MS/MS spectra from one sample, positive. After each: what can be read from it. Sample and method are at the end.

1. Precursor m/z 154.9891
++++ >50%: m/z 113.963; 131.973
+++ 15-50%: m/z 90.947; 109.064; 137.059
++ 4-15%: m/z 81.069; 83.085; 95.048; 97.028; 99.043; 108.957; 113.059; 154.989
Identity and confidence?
Probably not a sample metabolite as such: iron adduct ion, FeC4H7N2O+. Eluted at 2.7 min.

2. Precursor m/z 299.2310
++++ >50%: m/z 154.122 [C9H16NO+]; 231.169 [C11H23N2O3+ (C5H8 lost)]; 299.231 [precursor]
+++ 15-50%: m/z 114.091 [C6H12NO+]; 171.148 [C9H19N2O+]; 213.158 [C11H21N2O2+ (C5H10O lost)]
++ 4-15%: m/z 101.059 [C5H9O2+]; 112.075 [C6H10NO+]; 281.192
Which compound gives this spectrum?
C16H31N2O3+; most likely C16H30N2O3 as [M+H]+. No structure assigned. Eluted at 2.8 min.

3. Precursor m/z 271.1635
++++ >50%: m/z 141.090 [C8H13O2+]; 271.164 [precursor]
+++ 15-50%: m/z 81.069 [C6H9+]; 109.064 [C7H9O+]
++ 4-15%: m/z 99.080 [C6H11O+]; 114.091 [C6H12NO+]; 130.085 [C6H12NO2+]; 131.117 [C6H15N2O+]; 154.085 [C8H12NO2+]
+ <4%: m/z 88.075 [C4H10NO+]; 94.064 [C6H8N+]
What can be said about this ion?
Tentative composition C13H23N2O4+. Eluted at 2.4 min.

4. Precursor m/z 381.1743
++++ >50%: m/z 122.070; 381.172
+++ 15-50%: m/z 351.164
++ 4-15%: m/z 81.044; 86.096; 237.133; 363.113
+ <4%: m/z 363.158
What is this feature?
Ranked ion formulas (unconfirmed): C17H25N4O6+ 0.22. Losses from the precursor: CH2O to 351.164. Low-mass fragments fit 122.070 C6H8N3+, 86.096 C5H12N+, 81.044 C4H5N2+. Eluted at 2.4 min.

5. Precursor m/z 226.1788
++++ >50%: m/z 226.179 [precursor]
+++ 15-50%: m/z 84.080 [C5H10N+]
++ 4-15%: m/z 89.059; 103.075 [C5H11O2+]; 133.085; 209.137
+ <4%: m/z 120.080 [C8H10N+]; 121.085; 129.101; 147.101; 165.112; 208.168 [C13H22NO+ (H2O lost)]
Which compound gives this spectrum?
Tentative composition C13H24NO2+. Eluted at 2.6 min.

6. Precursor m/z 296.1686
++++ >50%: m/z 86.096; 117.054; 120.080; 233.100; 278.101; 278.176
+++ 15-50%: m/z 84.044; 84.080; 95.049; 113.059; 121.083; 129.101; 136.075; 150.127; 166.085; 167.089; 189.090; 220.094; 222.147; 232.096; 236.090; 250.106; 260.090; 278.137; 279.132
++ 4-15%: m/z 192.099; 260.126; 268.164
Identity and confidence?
The ion is C12H26NO7+. This scan alone may not settle the call. Eluted at 2.7 min.

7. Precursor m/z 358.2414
++++ >50%: m/z 86.096; 89.059 [C4H9O2+]; 133.085 [C6H13O3+]; 313.184 [C13H29O8+ (C2H7N lost)]
+++ 15-50%: m/z 101.059 [C5H9O2+]; 116.070; 130.085; 145.085 [C7H13O3+]; 151.096 [C6H15O4+]; 195.122 [C8H19O5+]
++ 4-15%: m/z 84.044; 84.080; 87.044 [C4H7O2+]; 95.049 [C6H7O+]; 102.054; 107.070 [C4H11O3+]; 129.101; 141.054 [C7H9O3+]; 157.132; 163.096 [C7H15O4+]; 177.112 [C8H17O4+]; 185.127; 197.127; 207.122; 215.138; 245.112; 323.111; 340.100
What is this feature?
Tentative composition C15H36NO8+. Eluted at 2.4 min.

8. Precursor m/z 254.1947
++++ >50%: m/z 209.137 [C9H21O5+ (C2H7N lost)]
+++ 15-50%: m/z 89.059 [C4H9O2+]; 103.075 [C5H11O2+]; 133.085 [C6H13O3+]
++ 4-15%: m/z 84.080; 120.080; 147.101; 151.096 [C6H15O4+]; 236.088; 236.127; 236.163; 254.195 [precursor]
What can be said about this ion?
C11H28NO5+; most likely C11H24O5 as [M+NH4]+. No structure assigned. Eluted at 2.5 min.

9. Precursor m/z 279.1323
++++ >50%: m/z 147.091 [C9H11N2+ (*n1cnc2cc(C)c(C)cc21)]
+++ 15-50%: m/z 279.133 [precursor]
++ 4-15%: m/z 149.022 [C8H5O3+]; 261.122 [C14H17N2O3+ (H2O lost)]
Which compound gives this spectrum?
[M+H]+ of C14H18N2O4, probably alpha-ribazole, Cc1cc2ncn(C3OC(CO)C(O)C3O)c2cc1C. Eluted at 2.6 min.
Chance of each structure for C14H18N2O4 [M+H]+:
  alpha-ribazole, Cc1cc2ncn(C3OC(CO)C(O)C3O)c2cc1C 0.80
  not listed 0.20

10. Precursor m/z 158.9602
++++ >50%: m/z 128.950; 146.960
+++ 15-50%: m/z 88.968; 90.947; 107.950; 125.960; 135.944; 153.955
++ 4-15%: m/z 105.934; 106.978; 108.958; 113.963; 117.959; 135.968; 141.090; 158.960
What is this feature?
Reads as inorganic or metal-containing ion. Eluted at 2.7 min.

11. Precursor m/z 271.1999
++++ >50%: m/z 141.090 [C8H13O2+]
+++ 15-50%: m/z 81.070 [C6H9+]; 99.080 [C6H11O+]; 109.064 [C7H9O+]; 114.091 [C6H12NO+]; 130.085 [C6H12NO2+]; 131.117 [C6H15N2O+]; 271.199 [precursor]
++ 4-15%: m/z 88.075 [C4H10NO+]; 94.065 [C6H8N+]; 154.085 [C8H12NO2+]
What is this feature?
C14H27N2O3+; most likely C14H26N2O3 as [M+H]+. No structure assigned. Eluted at 2.4 min.

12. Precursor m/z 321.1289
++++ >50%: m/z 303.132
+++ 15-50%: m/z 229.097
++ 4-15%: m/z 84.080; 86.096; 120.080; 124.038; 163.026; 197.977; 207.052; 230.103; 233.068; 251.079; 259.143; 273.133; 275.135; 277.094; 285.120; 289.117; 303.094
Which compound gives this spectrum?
Low-mass fragments fit 86.096 C5H12N+, 84.080 C5H10N+. Eluted at 2.7 min.

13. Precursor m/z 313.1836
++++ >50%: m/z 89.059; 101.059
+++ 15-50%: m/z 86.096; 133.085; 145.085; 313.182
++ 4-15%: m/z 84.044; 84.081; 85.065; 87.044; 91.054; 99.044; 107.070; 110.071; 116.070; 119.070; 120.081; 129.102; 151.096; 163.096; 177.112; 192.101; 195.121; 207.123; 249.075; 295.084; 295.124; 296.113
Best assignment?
Low-mass fragments fit 163.096 C7H15O4+, 151.096 C6H15O4+, 145.085 C7H13O3+, 133.085 C6H13O3+, 129.102 C6H13N2O+, 119.070 C5H11O3+, 110.071 C5H8N3+, 101.059 C5H9O2+, 99.044 C5H7O2+, 89.059 C4H9O2+, 86.096 C5H12N+, 84.081 C5H10N+, 84.044 C4H6NO+. Eluted at 2.4 min.

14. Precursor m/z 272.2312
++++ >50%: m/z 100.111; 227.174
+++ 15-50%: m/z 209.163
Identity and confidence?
Ranked ion formulas (unconfirmed): C14H30N3O2+ 0.81. The first would be C14H29N3O2 as [M+H]+. If C14H30N3O2+: assigned ions: 227.174 C12H23N2O2+, 209.163 C12H21N2O+, 100.111 C6H14N+. Losses from the precursor: C2H7N to 227.174. Eluted at 2.6 min.

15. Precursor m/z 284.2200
++++ >50%: m/z 284.220 [precursor]
+++ 15-50%: m/z 89.059; 90.062; 133.085; 134.088
++ 4-15%: m/z 178.114
+ <4%: m/z 177.111; 266.209 [C16H28NO2+ (H2O lost)]
What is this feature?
Tentative composition C16H30NO3+. The call may need more than this one scan. Eluted at 2.7 min.

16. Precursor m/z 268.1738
++++ >50%: m/z 117.054 [C5H9O3+]; 223.116 [C9H19O6+ (C2H7N lost)]
+++ 15-50%: m/z 250.179
++ 4-15%: m/z 75.044 [C3H7O2+]; 86.096; 87.044 [C4H7O2+]; 106.998 [C2H3O5+]; 120.080; 123.103; 131.069 [C6H11O3+]; 136.061; 159.064; 163.095 [C7H15O4+]; 191.090 [C8H15O5+ (C3H11NO lost)]; 233.101; 250.106; 250.215
Best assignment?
Tentative composition C11H26NO6+. Eluted at 2.6 min.

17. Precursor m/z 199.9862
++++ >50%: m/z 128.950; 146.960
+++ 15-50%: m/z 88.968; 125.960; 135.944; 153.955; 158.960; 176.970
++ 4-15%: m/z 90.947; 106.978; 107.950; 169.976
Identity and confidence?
Reads as inorganic or metal-containing ion. Eluted at 2.7 min.

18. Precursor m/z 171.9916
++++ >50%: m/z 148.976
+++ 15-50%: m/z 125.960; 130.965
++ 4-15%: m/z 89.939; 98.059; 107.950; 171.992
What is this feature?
Reads as inorganic or metal-containing ion. Eluted at 2.7 min.

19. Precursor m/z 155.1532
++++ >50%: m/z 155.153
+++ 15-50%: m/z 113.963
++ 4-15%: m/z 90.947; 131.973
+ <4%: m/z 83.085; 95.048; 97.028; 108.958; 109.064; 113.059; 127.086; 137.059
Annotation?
Low-mass fragments fit 83.085 C6H11+. Eluted at 2.4 min.

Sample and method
Source given for the study: environmental samples
Acquired on: Q Exactive
Setting: BEAST 2018 mesocosm experiment
Extract: PPL solid-phase extraction
Bloom: 3
Material: seawater dissolved organic matter
Project: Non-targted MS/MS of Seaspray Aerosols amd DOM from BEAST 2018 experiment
